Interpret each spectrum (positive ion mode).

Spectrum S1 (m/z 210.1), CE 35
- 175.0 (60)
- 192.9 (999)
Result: Tentative composition C6H12NO7+. This ion alone may not settle the call. It comes off at 8.2 min.

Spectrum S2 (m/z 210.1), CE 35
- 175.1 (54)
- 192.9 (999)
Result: Tentative composition C6H12NO7+. This ion alone may not settle the call. It comes off at 8.2 min.

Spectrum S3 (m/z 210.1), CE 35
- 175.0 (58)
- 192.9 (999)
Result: Tentative composition C6H12NO7+. This ion alone may not settle the call. It comes off at 8.2 min.

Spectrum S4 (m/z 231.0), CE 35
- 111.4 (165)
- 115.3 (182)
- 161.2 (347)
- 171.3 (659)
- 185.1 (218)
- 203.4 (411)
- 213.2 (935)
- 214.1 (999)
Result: Tentative composition C6H8KO7+. This ion alone may not settle the call. It comes off at 8.3 min.

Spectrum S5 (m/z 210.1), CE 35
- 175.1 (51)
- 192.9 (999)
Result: Tentative composition C6H12NO7+. This ion alone may not settle the call. It comes off at 8.3 min.

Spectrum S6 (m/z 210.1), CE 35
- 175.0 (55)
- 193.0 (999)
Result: Tentative composition C6H12NO7+. This ion alone may not settle the call. It comes off at 8.3 min.

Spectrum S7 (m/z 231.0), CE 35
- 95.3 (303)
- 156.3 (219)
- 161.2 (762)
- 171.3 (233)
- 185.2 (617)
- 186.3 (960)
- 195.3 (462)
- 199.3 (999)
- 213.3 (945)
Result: Tentative composition C6H8KO7+. This ion alone may not settle the call. It comes off at 8.3 min.

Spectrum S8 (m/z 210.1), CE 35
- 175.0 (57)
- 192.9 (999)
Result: Tentative composition C6H12NO7+. This ion alone may not settle the call. It comes off at 8.3 min.

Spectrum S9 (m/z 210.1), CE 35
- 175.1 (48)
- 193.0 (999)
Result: Tentative composition C6H12NO7+. This ion alone may not settle the call. It comes off at 8.3 min.

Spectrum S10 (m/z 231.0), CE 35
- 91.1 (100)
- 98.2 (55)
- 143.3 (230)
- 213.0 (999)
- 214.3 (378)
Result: Tentative composition C6H8KO7+. This ion alone may not settle the call. It comes off at 8.4 min.

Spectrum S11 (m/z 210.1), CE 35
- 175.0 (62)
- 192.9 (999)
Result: Tentative composition C6H12NO7+. This ion alone may not settle the call. It comes off at 8.4 min.

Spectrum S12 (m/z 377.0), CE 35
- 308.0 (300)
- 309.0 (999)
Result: Likely inorganic or metal-containing ion. This scan alone may not settle the call. Confidence 0.78. It comes off at 9.8 min.

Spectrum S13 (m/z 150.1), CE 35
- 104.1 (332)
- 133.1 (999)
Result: Composition C5H12NO2S+; not identified further. This scan alone may not settle the call. It comes off at 10.0 min.

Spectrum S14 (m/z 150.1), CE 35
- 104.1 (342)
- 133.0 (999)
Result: Composition C5H12NO2S+; not identified further. This scan alone may not settle the call. It comes off at 10.0 min.

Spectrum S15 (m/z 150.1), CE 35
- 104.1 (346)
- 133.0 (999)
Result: Composition C5H12NO2S+; not identified further. This scan alone may not settle the call. It comes off at 10.1 min.

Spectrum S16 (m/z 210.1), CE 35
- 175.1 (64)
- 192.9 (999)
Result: Composition C6H12NO7+; not identified further. This scan alone may not settle the call. It comes off at 10.1 min.

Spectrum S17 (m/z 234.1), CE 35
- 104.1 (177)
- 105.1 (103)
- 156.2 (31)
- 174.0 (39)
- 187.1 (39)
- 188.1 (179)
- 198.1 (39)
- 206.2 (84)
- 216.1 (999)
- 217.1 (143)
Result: Tentative composition C8H12NO7+. This ion alone may not settle the call. It comes off at 10.1 min.

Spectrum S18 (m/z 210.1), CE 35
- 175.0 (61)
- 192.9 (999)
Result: Composition C6H12NO7+; not identified further. This scan alone may not settle the call. It comes off at 10.1 min.

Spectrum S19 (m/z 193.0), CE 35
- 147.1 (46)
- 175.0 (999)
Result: Composition C6H9O7+; not identified further. This scan alone may not settle the call. It comes off at 10.2 min.

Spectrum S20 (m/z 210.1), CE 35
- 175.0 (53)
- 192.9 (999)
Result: Composition C6H12NO7+; not identified further. This scan alone may not settle the call. It comes off at 10.3 min.

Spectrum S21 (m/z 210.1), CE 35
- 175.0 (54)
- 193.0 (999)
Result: Composition C6H12NO7+; not identified further. This scan alone may not settle the call. It comes off at 10.3 min.

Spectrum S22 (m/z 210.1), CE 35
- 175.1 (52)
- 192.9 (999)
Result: Tentative composition C6H12NO7+. This ion alone may not settle the call. It comes off at 10.4 min.

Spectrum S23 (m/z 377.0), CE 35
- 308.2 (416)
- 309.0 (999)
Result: Likely inorganic or metal-containing ion. This scan alone may not settle the call. Confidence 0.78. It comes off at 10.6 min.

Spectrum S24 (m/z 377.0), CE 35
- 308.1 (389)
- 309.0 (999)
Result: Likely inorganic or metal-containing ion. This scan alone may not settle the call. Confidence 0.78. It comes off at 10.6 min.

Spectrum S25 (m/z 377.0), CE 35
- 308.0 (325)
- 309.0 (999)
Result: Likely inorganic or metal-containing ion. This scan alone may not settle the call. Confidence 0.78. It comes off at 10.7 min.

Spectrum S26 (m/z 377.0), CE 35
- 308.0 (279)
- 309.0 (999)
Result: Likely inorganic or metal-containing ion. This scan alone may not settle the call. Confidence 0.78. It comes off at 10.7 min.

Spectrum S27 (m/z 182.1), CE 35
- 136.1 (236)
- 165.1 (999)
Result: Composition C9H12NO3+; not identified further. This scan alone may not settle the call. Confidence 0.93. It comes off at 10.7 min.

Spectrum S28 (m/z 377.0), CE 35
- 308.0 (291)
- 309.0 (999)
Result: Likely inorganic or metal-containing ion. This scan alone may not settle the call. Confidence 0.78. It comes off at 10.7 min.

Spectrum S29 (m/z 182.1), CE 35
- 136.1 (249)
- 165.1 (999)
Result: Composition C9H12NO3+; not identified further. This scan alone may not settle the call. It comes off at 10.7 min.

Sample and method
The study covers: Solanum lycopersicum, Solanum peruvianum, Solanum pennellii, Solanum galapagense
Instrument: LTQ-FT (Thermo Fisher Scientific)
Sample metadata: organism: Solanum pimpinellifolium; tissue: fruit; cultivar: LA1589
Title: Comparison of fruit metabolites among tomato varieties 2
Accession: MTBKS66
